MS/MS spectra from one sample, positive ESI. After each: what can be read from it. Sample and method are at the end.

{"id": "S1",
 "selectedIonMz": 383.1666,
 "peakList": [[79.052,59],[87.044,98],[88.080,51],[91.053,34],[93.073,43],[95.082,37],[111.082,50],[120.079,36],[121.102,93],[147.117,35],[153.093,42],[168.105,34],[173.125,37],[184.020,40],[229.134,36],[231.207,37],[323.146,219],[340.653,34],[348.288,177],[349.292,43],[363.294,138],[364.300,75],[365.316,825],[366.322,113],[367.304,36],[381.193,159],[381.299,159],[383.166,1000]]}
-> Tentative composition C17H28NaO8+. A better scan would help confirm this. Much of the strong signal is not assigned to this ion. Elutes at 273 s.

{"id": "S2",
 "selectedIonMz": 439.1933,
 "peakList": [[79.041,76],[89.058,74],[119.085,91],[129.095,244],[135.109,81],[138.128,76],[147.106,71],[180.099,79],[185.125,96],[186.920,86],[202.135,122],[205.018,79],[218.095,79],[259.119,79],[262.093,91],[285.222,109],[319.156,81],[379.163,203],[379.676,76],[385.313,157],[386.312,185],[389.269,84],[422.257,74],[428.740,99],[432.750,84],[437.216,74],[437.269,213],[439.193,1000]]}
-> Tentative composition C20H32NaO9+. A better scan would help confirm this. Elutes at 273 s.

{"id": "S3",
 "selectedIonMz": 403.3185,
 "peakList": [[105.073,87],[129.091,165,"C7H13O2+"],[131.084,78],[133.097,104],[161.130,95],[163.030,78],[175.147,113,"C13H19+"],[193.123,90],[215.173,118],[221.183,92],[231.178,90],[241.193,104],[252.094,98],[254.134,90],[255.090,98],[265.189,92],[271.107,81],[293.194,78],[318.087,92],[321.977,107],[345.268,90],[349.288,133,"C26H37+"],[367.293,104],[382.318,78],[385.310,1000,"C26H41O2+"],[386.323,179],[387.291,81],[401.359,263]]}
-> Composition C26H43O3+; not identified further. A better scan would help confirm this. Estimated probability 0.95. Elutes at 273 s.

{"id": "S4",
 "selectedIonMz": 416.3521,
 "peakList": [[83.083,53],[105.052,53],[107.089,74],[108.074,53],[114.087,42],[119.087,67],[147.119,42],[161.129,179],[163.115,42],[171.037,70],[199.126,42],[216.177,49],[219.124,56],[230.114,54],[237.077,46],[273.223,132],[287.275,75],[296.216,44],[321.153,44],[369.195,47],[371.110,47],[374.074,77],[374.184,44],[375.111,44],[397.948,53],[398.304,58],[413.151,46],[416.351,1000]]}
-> Tentative composition C27H46NO2+. Elutes at 273 s.

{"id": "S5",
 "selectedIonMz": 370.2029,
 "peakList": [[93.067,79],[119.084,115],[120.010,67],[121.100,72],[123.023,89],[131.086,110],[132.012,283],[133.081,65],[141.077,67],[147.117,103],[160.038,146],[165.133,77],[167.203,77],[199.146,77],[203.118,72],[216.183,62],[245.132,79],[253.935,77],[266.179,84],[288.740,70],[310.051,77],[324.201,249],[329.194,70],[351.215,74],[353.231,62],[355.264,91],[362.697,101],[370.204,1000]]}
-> Tentative composition C19H32NO4S+. A better scan would help confirm this. Elutes at 275 s.

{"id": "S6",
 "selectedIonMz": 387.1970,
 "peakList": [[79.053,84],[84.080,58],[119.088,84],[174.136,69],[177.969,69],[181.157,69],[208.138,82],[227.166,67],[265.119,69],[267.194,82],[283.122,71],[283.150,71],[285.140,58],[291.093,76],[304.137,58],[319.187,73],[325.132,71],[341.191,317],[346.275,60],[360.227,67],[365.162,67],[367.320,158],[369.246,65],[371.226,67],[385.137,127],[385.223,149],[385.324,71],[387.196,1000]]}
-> Mass differences fit CH2O2 to 341.191. Low-mass fragments fit 84.080 C5H10N+, 79.053 C6H7+. Formula: undetermined. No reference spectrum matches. Elutes at 276 s.

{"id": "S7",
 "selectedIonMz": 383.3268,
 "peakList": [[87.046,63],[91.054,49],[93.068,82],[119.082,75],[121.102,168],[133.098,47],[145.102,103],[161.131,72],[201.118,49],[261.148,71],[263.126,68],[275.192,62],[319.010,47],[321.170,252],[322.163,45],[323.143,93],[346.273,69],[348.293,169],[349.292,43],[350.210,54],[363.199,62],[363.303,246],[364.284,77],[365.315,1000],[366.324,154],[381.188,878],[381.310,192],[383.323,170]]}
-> Mass differences fit H2O to 365.315. Low-mass fragments fit 121.102 C9H13+. Formula: undetermined. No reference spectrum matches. Elutes at 278 s.

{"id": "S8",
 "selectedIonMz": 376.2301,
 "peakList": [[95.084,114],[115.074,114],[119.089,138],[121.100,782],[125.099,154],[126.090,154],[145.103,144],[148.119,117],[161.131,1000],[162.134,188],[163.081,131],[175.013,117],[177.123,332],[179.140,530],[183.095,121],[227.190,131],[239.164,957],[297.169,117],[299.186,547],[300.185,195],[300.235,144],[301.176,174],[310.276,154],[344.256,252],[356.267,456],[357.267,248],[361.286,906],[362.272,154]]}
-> Low-mass fragments fit 161.131 C12H17+, 121.100 C9H13+. Formula: undetermined. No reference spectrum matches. Elutes at 278 s.

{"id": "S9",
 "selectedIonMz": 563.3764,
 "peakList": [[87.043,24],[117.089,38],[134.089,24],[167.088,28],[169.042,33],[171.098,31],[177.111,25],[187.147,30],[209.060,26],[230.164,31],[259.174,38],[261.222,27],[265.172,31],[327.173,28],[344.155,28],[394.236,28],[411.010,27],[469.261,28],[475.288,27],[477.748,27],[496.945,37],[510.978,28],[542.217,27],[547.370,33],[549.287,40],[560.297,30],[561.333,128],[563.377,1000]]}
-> Tentative composition C27H56NaO10+. This ion alone may not settle the call. Elutes at 279 s.

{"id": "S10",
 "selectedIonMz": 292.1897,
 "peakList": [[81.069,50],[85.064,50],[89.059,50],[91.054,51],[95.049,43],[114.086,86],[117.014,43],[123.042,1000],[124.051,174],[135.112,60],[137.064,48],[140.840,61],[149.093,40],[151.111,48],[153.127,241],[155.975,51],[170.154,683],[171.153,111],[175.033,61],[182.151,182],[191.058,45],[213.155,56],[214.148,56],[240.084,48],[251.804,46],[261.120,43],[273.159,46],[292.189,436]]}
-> Tentative composition C17H26NO3+. A better scan would help confirm this. Elutes at 279 s.

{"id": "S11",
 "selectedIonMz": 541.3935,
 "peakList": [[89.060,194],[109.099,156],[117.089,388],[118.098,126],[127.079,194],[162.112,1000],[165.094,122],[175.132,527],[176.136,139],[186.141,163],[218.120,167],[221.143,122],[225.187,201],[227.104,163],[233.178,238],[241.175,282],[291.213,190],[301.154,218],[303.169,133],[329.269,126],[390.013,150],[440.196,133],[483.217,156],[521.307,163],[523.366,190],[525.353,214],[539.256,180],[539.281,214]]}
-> Tentative composition C27H57O10+. A better scan would help confirm this. Much of the strong signal is not assigned to this ion. Elutes at 280 s.

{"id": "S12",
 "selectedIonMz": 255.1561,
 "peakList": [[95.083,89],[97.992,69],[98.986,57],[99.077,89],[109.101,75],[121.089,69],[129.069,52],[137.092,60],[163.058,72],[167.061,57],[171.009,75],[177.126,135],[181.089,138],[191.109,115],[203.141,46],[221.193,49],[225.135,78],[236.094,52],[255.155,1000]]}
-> Tentative composition C12H24NaO4+. A better scan would help confirm this. Elutes at 281 s.

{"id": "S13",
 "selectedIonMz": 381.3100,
 "peakList": [[126.093,59],[133.083,59],[159.117,61,"C12H15+"],[163.076,154],[165.999,59],[173.094,63],[191.104,59],[243.170,57,"C12H23N2O3+"],[261.139,65],[263.233,88,"C13H31N2O3+"],[272.798,61],[275.197,115],[276.212,72],[282.071,57],[292.226,154,"C18H30NO2+"],[321.167,188],[322.174,66],[344.264,66],[346.272,210,"C22H36NO2+"],[348.294,79],[351.183,66],[358.760,66],[361.283,108],[363.300,923,"C22H39N2O2+"],[364.300,253],[379.168,100],[379.290,213],[381.311,1000,"C22H41N2O3+ (precursor)"]]}
-> Tentative composition C22H41N2O3+. Estimated probability 0.59. Elutes at 283 s.

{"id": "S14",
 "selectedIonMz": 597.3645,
 "peakList": [[180.101,1000,"C10H14NO2+"],[181.104,127],[303.170,536,"C17H23N2O3+"],[304.172,116],[305.185,381,"C17H25N2O3+"],[306.189,76],[345.181,32],[470.264,71,"C26H36N3O5+"],[595.348,182],[597.363,85,"C33H49N4O6+ (precursor)"]]}
-> [M+H]+ of C33H48N4O6; best candidate, uncertain: Stercobilinogen, CCC1C(=O)NC(Cc2[nH]c(Cc3[nH]c(CC4NC(=O)C(C)C4CC)c(C)c3CCC(=O)O)c(CCC(=O)O)c2C)C1C. Likely class: Tetrapyrroles and derivatives. Estimated probability 0.55. Elutes at 285 s.
Ranked candidates for C33H48N4O6 [M+H]+: 0.55 Stercobilinogen, CCC1C(=O)NC(Cc2[nH]c(Cc3[nH]c(CC4NC(=O)C(C)C4CC)c(C)c3CCC(=O)O)c(CCC(=O)O)c2C)C1C; 0.45 other

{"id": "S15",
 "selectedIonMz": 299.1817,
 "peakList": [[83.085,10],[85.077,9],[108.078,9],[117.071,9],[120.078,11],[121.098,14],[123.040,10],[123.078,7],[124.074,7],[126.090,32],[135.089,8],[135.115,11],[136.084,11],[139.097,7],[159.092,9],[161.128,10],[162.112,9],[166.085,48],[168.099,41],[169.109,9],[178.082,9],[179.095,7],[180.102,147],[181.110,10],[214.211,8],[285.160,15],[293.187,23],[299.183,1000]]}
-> Tentative composition C14H28NaO5+. This ion alone may not settle the call. Elutes at 285 s.

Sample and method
Species: Homo sapiens
Acquired on: maXis impact HD
Study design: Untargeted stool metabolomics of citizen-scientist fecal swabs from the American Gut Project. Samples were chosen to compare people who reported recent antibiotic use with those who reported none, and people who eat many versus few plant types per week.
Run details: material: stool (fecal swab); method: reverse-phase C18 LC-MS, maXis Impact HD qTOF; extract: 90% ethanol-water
Title: American Gut Phase 1 - Metabolomics
Repository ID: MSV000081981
